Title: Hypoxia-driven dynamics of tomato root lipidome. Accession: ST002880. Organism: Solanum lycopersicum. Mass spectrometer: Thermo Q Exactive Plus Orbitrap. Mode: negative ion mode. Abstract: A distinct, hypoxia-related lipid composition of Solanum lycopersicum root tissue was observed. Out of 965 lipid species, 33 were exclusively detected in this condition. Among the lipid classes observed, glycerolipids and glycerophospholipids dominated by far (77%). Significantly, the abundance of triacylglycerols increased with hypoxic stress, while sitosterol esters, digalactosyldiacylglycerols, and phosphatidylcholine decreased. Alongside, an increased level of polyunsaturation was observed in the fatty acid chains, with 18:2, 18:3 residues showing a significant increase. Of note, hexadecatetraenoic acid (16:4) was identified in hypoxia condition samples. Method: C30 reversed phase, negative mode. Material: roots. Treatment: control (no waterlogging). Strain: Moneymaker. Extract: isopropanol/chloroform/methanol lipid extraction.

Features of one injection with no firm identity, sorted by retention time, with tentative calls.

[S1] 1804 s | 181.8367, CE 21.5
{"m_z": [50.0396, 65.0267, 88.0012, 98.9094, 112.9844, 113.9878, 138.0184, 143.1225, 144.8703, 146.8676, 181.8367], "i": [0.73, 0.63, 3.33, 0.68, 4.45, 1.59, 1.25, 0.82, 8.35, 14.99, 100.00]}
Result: Likely inorganic or metal-containing ion.

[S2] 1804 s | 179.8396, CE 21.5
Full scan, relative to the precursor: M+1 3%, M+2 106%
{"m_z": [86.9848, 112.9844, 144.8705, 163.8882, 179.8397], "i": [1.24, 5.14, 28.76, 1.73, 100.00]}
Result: Likely inorganic or metal-containing ion.

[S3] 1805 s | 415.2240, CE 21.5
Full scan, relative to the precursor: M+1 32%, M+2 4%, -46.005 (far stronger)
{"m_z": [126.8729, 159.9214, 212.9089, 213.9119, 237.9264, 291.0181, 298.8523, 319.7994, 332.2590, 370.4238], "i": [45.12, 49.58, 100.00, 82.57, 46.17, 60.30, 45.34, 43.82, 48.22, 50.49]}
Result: Best ion formula, uncertain: C23H31N2O5-. A better scan would help confirm this. Some main peaks are unassigned, so the spectrum may be mixed.

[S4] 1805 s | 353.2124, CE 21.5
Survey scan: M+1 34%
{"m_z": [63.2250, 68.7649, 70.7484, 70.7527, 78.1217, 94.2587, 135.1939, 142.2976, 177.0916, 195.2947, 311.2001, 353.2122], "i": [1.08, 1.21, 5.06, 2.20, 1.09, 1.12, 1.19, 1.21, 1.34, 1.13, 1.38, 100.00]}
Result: Best ion formula, uncertain: C23H29O3-. A better scan would help confirm this.

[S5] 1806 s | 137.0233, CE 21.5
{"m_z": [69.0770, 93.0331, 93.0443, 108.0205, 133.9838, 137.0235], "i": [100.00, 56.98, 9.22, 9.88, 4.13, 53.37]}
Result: Likely inorganic or metal-containing ion. A better scan would help confirm this. The spectrum may be mixed.

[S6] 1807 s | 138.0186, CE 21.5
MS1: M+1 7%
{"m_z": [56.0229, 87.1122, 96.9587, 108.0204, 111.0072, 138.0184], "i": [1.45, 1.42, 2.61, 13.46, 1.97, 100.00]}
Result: Likely inorganic or metal-containing ion. A better scan would help confirm this.

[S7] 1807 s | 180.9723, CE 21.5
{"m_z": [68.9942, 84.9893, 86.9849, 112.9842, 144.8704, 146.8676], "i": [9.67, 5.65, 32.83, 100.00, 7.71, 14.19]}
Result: Likely inorganic or metal-containing ion. The spectrum may be mixed.

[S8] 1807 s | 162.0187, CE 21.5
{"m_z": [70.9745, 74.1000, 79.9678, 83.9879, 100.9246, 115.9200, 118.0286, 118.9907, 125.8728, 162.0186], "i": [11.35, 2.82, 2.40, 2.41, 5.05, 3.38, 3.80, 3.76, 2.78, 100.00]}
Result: Likely inorganic or metal-containing ion.

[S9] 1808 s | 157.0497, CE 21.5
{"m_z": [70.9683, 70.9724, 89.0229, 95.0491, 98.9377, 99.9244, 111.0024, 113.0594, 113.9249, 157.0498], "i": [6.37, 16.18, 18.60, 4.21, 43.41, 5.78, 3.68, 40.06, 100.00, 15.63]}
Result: Likely inorganic or metal-containing ion. A better scan would help confirm this. The spectrum may be mixed.

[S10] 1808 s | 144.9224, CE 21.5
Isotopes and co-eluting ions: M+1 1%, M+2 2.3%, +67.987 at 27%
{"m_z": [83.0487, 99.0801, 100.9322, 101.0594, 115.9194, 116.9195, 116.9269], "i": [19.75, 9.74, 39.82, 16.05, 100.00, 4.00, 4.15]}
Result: Likely inorganic or metal-containing ion.

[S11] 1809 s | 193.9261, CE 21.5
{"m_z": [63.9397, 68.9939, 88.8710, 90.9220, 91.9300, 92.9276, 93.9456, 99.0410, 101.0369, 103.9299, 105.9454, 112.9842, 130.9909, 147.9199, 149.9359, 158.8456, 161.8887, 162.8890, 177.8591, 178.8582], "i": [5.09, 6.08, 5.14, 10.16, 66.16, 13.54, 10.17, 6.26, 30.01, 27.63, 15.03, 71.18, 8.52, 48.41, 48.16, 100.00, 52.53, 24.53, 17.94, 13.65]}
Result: Likely inorganic or metal-containing ion. The spectrum may be mixed.

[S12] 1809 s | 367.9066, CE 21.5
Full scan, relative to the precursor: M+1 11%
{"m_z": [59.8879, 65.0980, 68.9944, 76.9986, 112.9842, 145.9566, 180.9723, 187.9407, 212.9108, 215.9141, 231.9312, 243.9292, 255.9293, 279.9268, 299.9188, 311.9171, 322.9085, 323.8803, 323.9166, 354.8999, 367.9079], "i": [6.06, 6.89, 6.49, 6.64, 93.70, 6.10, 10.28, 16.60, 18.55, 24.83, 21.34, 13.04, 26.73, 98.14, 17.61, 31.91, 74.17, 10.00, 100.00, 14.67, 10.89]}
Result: Likely inorganic or metal-containing ion.

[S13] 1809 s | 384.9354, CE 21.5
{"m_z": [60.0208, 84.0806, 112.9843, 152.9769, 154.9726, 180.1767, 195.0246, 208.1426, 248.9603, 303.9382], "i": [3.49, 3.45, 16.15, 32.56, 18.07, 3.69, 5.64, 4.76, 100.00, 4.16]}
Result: Likely inorganic or metal-containing ion. The spectrum may be mixed.

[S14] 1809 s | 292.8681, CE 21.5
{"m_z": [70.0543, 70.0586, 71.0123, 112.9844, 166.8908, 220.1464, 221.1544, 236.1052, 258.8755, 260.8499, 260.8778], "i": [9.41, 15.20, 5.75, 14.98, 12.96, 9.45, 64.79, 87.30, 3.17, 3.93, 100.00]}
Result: Likely inorganic or metal-containing ion. A better scan would help confirm this. The spectrum may be mixed.

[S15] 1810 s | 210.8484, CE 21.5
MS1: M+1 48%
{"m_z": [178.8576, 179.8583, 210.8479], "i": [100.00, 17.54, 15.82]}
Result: Likely inorganic or metal-containing ion.

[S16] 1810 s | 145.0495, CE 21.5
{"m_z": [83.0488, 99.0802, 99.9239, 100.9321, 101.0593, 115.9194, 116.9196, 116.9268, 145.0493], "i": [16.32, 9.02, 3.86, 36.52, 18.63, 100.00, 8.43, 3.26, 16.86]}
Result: Likely inorganic or metal-containing ion. The spectrum may be mixed.
